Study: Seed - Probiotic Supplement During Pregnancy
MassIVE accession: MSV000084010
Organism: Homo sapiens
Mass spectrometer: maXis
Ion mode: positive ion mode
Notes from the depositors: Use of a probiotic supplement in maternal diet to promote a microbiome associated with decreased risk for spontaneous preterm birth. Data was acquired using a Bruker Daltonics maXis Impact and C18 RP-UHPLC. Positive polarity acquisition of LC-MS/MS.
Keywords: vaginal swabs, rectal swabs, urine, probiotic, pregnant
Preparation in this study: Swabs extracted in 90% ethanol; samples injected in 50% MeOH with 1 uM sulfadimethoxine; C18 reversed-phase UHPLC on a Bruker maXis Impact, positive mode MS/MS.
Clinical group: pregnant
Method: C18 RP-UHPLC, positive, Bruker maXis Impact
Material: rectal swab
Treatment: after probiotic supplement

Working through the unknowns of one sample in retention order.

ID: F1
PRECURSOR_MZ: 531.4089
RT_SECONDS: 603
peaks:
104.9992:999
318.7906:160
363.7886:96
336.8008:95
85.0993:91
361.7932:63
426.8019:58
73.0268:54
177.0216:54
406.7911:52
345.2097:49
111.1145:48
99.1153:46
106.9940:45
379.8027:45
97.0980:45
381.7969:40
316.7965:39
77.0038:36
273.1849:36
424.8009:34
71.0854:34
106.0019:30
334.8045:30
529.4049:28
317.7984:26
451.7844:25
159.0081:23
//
Tentatively CCCCCCCCCCCCOC(=O)CCSCCC(=O)OCCCCCCC(O)CCCCC or a related isomer (C30H58O5S, [M+H]+). Class: Carboxylic acids and derivatives.
Candidates for C30H58O5S [M+H]+, with the chance of each: Didodecyl 3,3'-sulphinylbispropionate, CCCCCCCCCCCCOC(=O)CC[S+]([O-])CCC(=O)OCCCCCCCCCCCC 30%; CCCCCCCCCCCCOC(=O)CCSCCC(=O)OCCCCCCC(O)CCCCC 5%; other 65%
Assigned peaks: 73.0268: C3H5O2+; 99.1153: C7H15+; 104.9992: C3H5O2S+; 177.0216: C6H9O4S+; 345.2097: C18H33O4S+

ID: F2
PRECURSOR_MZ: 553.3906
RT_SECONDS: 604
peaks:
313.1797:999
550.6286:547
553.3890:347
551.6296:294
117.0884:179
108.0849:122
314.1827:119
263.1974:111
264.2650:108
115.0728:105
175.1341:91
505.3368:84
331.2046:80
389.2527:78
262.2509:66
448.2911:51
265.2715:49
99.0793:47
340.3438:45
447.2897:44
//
Tentative composition C30H58NaO5S+.

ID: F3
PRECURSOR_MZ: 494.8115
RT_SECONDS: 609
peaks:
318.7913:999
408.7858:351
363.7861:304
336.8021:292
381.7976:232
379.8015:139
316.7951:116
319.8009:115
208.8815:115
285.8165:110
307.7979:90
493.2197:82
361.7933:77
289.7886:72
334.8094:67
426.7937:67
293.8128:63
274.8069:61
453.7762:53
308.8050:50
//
Reads as inorganic or metal-containing ion.

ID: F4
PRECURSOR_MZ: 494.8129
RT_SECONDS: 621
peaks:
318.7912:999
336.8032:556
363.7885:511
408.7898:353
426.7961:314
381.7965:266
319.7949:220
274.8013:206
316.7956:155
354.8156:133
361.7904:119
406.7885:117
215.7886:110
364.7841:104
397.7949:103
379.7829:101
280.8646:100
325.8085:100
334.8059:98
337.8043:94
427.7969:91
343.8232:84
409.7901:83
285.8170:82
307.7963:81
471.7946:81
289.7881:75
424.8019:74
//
Reads as inorganic or metal-containing ion.

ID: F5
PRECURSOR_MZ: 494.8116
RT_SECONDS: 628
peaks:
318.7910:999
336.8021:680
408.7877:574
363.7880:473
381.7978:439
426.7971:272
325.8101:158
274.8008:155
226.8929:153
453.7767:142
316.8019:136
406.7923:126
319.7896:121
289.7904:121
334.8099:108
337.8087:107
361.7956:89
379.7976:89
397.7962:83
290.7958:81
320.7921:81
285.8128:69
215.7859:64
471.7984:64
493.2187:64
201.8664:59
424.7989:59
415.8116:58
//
Reads as inorganic or metal-containing ion.

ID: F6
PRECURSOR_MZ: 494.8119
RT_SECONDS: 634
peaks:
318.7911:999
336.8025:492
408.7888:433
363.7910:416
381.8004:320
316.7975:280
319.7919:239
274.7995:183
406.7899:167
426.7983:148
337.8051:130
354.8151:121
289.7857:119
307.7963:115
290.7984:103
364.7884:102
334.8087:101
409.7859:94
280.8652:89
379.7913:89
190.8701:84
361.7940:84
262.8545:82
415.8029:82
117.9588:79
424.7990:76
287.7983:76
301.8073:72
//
Reads as inorganic or metal-containing ion.

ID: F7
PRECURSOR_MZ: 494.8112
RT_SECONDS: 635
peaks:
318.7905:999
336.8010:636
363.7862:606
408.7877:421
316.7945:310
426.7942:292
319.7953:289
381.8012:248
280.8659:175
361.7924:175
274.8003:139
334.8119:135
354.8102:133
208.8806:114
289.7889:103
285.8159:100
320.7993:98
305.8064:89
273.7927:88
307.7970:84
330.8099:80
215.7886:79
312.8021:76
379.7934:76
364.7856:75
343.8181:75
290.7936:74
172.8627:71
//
Reads as inorganic or metal-containing ion.

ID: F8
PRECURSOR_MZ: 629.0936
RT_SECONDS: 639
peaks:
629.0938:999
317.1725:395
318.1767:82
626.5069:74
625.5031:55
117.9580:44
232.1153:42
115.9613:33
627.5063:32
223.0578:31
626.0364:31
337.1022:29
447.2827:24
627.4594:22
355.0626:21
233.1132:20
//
Reads as siloxane background ion. This scan alone may not settle the call.

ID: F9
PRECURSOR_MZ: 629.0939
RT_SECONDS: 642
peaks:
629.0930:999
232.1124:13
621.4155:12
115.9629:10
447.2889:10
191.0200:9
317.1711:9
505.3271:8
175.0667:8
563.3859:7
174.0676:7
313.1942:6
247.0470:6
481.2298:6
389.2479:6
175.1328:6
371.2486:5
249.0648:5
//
Reads as siloxane background ion. This scan alone may not settle the call.

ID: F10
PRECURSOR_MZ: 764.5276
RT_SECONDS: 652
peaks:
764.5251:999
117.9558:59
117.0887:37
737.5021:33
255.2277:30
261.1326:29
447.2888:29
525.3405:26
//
Tentative composition C43H75NO8P+. This scan alone may not settle the call.

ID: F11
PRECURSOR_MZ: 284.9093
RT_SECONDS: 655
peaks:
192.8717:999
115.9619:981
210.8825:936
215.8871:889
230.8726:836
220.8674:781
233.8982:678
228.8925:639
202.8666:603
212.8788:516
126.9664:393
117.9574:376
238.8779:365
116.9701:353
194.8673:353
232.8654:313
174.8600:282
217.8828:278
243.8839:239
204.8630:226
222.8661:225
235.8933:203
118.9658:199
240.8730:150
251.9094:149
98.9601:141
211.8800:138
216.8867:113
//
Reads as inorganic or metal-containing ion.

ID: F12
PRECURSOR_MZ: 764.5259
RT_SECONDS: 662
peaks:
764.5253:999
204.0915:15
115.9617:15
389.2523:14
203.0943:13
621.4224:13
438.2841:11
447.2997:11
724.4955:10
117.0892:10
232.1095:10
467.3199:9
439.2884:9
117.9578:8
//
Tentative composition C43H75NO8P+.
Assigned peaks: 232.1095: C10H19NO3P+; 439.2884: C28H39O4+; 467.3199: C30H43O4+; 724.4955: C40H71NO8P+ (loss of C3H4); 764.5253: precursor

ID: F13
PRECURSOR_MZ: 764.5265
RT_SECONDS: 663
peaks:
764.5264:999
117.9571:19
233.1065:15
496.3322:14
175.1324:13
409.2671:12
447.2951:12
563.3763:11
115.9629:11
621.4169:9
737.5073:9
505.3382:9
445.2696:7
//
Tentative composition C43H75NO8P+. This scan alone may not settle the call.
Assigned peaks: 175.1324: C9H19O3+; 445.2696: C23H42O6P+; 563.3763: C29H56O8P+; 737.5073: C42H74O8P+ (loss of HCN); 764.5264: precursor

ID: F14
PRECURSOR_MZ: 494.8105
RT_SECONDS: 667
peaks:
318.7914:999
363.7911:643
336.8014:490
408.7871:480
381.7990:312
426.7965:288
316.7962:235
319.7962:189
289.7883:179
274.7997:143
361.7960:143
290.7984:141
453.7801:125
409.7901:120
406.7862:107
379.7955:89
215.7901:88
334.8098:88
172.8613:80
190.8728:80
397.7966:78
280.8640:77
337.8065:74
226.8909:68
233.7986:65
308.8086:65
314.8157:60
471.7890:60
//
Reads as inorganic or metal-containing ion.

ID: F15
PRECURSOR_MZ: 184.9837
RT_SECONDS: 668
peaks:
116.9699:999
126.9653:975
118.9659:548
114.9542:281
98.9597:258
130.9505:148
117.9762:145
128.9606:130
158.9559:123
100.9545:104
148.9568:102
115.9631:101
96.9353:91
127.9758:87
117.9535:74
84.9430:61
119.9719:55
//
Reads as inorganic or metal-containing ion.
